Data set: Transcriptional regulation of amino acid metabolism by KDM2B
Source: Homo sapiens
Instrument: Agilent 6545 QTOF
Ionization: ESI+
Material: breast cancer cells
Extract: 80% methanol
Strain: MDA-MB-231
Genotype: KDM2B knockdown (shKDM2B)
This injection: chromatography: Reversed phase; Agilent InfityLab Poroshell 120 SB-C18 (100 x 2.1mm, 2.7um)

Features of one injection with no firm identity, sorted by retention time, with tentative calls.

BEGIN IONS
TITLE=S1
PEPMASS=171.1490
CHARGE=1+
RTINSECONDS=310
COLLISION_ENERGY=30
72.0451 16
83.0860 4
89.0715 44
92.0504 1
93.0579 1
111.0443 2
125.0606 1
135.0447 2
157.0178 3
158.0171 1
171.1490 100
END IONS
[M+H]+ of C9H18N2O; best candidate, uncertain: 3-Cyclohexyl-1,1-dimethylurea, CN(C)C(=O)NC1CCCCC1. Confidence 0.65.
Structure candidates for C9H18N2O [M+H]+, most likely first: 3-Cyclohexyl-1,1-dimethylurea, CN(C)C(=O)NC1CCCCC1, p=0.65; other, p=0.35

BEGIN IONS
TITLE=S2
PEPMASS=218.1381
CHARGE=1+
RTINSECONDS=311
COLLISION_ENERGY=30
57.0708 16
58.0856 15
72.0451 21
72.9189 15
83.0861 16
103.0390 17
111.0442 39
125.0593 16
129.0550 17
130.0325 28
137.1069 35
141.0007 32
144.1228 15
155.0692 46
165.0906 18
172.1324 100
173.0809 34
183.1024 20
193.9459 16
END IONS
Ion formula C10H20NO4+; adduct and structure open.

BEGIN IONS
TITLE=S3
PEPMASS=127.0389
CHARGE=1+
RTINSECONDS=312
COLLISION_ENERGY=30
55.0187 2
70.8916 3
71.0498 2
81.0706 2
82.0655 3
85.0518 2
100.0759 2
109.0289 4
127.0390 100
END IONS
Ion formula probably C6H7O3+.

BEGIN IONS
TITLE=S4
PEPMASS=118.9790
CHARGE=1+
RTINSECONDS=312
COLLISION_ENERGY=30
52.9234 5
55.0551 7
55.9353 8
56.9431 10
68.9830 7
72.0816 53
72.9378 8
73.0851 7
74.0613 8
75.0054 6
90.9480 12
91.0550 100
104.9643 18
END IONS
Reads as inorganic or metal-containing ion. A better scan would help confirm this. Confidence 0.78.

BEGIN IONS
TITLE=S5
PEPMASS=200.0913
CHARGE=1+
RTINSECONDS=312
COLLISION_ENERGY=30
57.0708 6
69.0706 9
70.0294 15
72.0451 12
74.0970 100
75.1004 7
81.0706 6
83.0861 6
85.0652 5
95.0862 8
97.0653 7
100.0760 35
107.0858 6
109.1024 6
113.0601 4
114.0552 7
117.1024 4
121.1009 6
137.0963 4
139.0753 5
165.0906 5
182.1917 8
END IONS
Ion formula C9H14NO4+; adduct and structure open.

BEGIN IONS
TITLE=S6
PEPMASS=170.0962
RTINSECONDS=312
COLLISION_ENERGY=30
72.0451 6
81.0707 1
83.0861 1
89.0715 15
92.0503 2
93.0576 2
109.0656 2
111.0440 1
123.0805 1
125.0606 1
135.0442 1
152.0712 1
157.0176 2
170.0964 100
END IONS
Ion formula C12H12N+; adduct and structure open.

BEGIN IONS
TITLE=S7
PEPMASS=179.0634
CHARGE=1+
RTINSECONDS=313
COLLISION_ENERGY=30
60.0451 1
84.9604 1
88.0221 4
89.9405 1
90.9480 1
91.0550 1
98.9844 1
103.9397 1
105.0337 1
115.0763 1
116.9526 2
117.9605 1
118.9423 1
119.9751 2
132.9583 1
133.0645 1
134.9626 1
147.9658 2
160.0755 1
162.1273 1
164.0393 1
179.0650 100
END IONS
Reads as inorganic or metal-containing ion. A better scan would help confirm this. Confidence 0.78.

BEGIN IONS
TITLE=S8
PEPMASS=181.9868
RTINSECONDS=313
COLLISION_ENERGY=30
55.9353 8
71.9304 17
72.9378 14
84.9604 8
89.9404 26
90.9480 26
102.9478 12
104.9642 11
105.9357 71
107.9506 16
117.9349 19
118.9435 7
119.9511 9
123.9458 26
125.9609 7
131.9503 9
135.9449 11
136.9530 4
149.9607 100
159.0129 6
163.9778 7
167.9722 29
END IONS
Reads as inorganic or metal-containing ion. Confidence 0.80.

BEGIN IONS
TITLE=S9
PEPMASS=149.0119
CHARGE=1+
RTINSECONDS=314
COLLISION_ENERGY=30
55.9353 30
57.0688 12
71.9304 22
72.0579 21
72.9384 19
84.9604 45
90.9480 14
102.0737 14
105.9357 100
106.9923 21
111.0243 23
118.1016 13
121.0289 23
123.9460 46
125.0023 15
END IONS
Reads as inorganic or metal-containing ion. Confidence 0.80.

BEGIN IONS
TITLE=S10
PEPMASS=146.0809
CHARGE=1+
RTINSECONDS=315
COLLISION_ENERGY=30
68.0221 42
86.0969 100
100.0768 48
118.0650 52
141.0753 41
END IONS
Likely formula C6H11NO3 ([M+H]+, ion C6H12NO3+). Confidence 0.74.
Structure candidates for C6H11NO3 [M+H]+, most likely first: N-(2-Carboxymethyl)-morpholine, O=C(O)CN1CCOCC1, p=0.14; 2-(hydroxyimino)isohexanoic acid, CC(C)CC(=NO)C(=O)O, p=0.05; but-2-en-2-yl 2-aminoethaneperoxoate, CC=C(C)OOC(=O)CN, p=0.05; other, p=0.76

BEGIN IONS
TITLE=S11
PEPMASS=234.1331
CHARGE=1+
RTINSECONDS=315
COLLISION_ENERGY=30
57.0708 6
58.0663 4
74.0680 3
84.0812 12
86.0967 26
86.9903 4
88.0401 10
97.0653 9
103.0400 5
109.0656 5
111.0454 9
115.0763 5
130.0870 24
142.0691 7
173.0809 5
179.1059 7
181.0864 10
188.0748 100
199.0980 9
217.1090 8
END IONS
Ion formula C10H20NO5+; adduct and structure open. Some main peaks are unassigned, so the spectrum may be mixed.

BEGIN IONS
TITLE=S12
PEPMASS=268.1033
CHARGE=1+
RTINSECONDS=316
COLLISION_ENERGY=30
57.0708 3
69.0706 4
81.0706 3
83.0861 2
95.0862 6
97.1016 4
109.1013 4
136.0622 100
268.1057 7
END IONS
Likely Adenosine, Nc1ncnc2c1ncn2C1OC(CO)C(O)C1O or a close isomer (C10H13N5O4, [M+H]+). Likely class: Purine nucleosides. Confidence 0.79.
Structure candidates for C10H13N5O4 [M+H]+, most likely first: Adenosine, Nc1ncnc2c1ncn2C1OC(CO)C(O)C1O, p=0.40; other, p=0.60

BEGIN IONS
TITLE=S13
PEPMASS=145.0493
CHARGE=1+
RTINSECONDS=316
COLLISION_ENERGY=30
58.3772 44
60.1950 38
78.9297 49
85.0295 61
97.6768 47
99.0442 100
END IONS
Ion formula C6H9O4+; adduct and structure open. A better scan would help confirm this. Some main peaks are unassigned, so the spectrum may be mixed.

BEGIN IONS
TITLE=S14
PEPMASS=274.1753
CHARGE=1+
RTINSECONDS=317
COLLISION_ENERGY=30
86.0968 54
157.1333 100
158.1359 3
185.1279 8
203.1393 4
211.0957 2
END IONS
Likely formula C12H23N3O4 ([M+H]+, ion C12H24N3O4+). Likely class: Polypeptides. Confidence 0.97.
Structure candidates for C12H23N3O4 [M+H]+, most likely first: Ile-Ala-Ala, CCC(C)C(N)C(=O)NC(C)C(=O)NC(C)C(=O)O, p=0.13; Leu-Ala-Ala, CC(C)CC(N)C(=O)NC(C)C(=O)NC(C)C(=O)O, p=0.07; Ala-Ile-Ala, CCC(C)C(NC(=O)C(C)N)C(=O)NC(C)C(=O)O, p=0.05; Ala-Leu-Ala, CC(C)CC(NC(=O)C(C)N)C(=O)NC(C)C(=O)O, p=0.03; other, p=0.72

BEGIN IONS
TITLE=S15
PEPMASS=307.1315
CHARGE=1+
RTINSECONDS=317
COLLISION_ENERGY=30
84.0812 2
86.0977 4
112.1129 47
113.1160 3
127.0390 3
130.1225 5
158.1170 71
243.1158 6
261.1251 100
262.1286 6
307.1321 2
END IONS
Likely formula C12H22N2O5S ([M+H]+, ion C12H23N2O5S+).

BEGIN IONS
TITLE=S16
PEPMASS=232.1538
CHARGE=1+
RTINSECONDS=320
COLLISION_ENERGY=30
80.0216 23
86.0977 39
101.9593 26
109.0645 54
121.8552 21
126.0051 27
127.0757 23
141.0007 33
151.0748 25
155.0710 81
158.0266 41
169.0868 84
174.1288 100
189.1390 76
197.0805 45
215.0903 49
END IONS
Ion formula probably C11H22NO4+.

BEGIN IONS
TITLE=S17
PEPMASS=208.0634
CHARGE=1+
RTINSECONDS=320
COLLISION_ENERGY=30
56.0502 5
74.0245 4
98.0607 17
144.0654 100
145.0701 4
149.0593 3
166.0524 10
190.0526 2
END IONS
[M+H]+ of C7H13NO4S; best candidate, uncertain: N-Acetylmethionine sulfoxide, CC(=O)NC(CCS(C)=O)C(=O)O. Likely class: Carboxylic acids and derivatives. Confidence 0.65.
Structure candidates for C7H13NO4S [M+H]+, most likely first: N-Acetylmethionine sulfoxide, CC(=O)NC(CCS(C)=O)C(=O)O, p=0.65; other, p=0.35

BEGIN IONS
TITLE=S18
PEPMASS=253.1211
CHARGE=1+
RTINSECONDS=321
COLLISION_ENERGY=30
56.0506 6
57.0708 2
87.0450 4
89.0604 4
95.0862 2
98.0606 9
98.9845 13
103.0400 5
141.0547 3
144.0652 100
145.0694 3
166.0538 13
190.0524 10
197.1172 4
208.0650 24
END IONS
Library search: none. Formula: undetermined. Losses from the precursor: C2H7N to 208.0650.

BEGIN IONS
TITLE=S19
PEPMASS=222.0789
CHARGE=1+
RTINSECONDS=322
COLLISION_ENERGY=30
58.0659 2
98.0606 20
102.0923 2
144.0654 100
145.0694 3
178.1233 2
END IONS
Likely formula C8H15NO4S ([M+H]+, ion C8H16NO4S+). Likely class: Carboxylic acids and derivatives. Confidence 0.74.
Structure candidates for C8H15NO4S [M+H]+, most likely first: 2-acetamido-4-(2-hydroxyethylsulfanyl)butanoic acid, CC(=O)NC(CCSCCO)C(=O)O, p=0.28; 2-acetamido-4-ethylsulfinylbutanoic acid, CCS(=O)CCC(NC(C)=O)C(=O)O, p=0.14; other, p=0.58

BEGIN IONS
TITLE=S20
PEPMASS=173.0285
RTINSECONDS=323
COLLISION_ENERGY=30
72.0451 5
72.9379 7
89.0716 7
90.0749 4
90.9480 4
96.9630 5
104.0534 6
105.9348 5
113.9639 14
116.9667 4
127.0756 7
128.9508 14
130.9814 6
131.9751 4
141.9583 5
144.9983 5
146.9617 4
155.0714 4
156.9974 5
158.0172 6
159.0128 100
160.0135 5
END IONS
Reads as inorganic or metal-containing ion. Confidence 0.80.

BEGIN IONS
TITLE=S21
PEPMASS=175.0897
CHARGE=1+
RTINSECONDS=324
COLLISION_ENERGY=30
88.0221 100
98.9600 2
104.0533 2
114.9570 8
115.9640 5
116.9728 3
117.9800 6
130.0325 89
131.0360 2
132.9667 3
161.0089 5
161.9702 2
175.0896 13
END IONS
Likely formula C7H14N2OS ([M+H]+, ion C7H15N2OS+). Confidence 0.89.
Structure candidates for C7H14N2OS [M+H]+, most likely first: N,N-dimethylmorpholine-4-carbothioamide, CN(C)C(=S)N1CCOCC1, p=0.37; other, p=0.63

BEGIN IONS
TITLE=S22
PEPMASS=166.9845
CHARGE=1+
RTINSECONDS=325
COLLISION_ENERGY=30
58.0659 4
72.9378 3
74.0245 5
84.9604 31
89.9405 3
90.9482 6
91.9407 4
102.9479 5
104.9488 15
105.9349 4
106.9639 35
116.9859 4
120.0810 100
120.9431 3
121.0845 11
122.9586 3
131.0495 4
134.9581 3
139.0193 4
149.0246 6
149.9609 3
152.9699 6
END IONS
Reads as inorganic or metal-containing ion. Confidence 0.80.
